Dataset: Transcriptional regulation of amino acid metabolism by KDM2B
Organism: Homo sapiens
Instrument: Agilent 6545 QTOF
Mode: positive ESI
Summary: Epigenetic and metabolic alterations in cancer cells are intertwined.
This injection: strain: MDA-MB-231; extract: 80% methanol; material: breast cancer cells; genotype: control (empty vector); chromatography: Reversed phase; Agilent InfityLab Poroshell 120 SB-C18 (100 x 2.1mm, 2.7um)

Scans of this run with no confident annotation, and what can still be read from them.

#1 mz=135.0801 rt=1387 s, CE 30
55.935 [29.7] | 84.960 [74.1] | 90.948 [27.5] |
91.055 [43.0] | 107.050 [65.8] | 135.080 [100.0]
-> Ion formula C9H11O+; adduct and structure open.

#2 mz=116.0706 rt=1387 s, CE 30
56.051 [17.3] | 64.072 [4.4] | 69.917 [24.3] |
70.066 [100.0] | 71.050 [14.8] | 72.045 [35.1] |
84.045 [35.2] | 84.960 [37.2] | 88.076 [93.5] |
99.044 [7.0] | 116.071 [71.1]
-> Ion C5H10NO2+, likely [M+H]+ of C5H9NO2; structure open. Confidence 0.77.
Peaks: m/z 56.051 C3H6N+ (loss of C2H4O2); m/z 70.066 C4H8N+ (loss of CH2O2); m/z 71.050 C4H7O+ (loss of CH3NO); m/z 72.045 C3H6NO+ (loss of C2H4O); m/z 84.045 C4H6NO+ (loss of CH4O); m/z 88.076 C4H10NO+ (loss of CO); m/z 99.044 C5H7O2+ (loss of NH3); m/z 116.071 precursor

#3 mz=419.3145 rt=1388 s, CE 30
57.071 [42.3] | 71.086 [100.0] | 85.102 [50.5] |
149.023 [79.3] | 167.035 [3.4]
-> Fragments with one fitting formula: 85.102 C6H13+, 71.086 C5H11+.

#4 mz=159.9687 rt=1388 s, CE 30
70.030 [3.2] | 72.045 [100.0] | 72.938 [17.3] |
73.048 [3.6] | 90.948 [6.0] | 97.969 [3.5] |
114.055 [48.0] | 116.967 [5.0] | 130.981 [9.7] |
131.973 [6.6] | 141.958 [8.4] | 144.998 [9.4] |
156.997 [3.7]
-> Likely inorganic or metal-containing ion. A better scan would help confirm this. Confidence 0.78.

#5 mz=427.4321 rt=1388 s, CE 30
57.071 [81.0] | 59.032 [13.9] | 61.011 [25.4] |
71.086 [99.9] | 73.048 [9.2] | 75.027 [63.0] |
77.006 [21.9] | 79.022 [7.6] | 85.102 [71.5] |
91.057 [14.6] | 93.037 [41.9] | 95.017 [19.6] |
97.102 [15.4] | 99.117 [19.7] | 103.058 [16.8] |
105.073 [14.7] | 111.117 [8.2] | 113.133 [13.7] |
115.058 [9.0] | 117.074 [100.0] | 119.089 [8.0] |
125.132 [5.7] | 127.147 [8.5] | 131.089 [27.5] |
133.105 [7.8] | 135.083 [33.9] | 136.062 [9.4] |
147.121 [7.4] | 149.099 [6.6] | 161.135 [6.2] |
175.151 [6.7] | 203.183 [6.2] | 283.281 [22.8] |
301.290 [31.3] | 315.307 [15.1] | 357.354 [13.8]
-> Fragments with one fitting formula: 136.062 C5H6N5+, 125.132 C9H17+, 113.133 C8H17+, 111.117 C8H15+, 99.117 C7H15+, 97.102 C7H13+, 85.102 C6H13+, 71.086 C5H11+.

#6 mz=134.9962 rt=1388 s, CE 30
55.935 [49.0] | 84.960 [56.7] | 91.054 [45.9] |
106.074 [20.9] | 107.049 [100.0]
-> No annotation.

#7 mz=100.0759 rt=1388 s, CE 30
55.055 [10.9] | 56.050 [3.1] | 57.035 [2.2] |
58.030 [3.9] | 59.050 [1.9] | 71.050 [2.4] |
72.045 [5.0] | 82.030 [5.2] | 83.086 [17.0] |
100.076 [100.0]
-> Tentative composition C5H10NO+. Confidence 0.85.
Peaks: m/z 55.055 C4H7+ (loss of CH3NO); m/z 56.050 C3H6N+ (loss of C2H4O); m/z 57.035 C3H5O+ (loss of C2H5N); m/z 58.030 C2H4NO+ (loss of C3H6); m/z 59.050 C3H7O+ (loss of C2H3N); m/z 71.050 C4H7O+ (loss of CH3N); m/z 72.045 C3H6NO+ (loss of C2H4); m/z 100.076 precursor

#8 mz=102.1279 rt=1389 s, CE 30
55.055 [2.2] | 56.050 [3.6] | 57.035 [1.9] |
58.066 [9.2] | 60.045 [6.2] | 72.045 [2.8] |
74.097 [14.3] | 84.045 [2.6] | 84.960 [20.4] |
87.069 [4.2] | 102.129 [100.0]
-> Tentative composition C6H16N+.
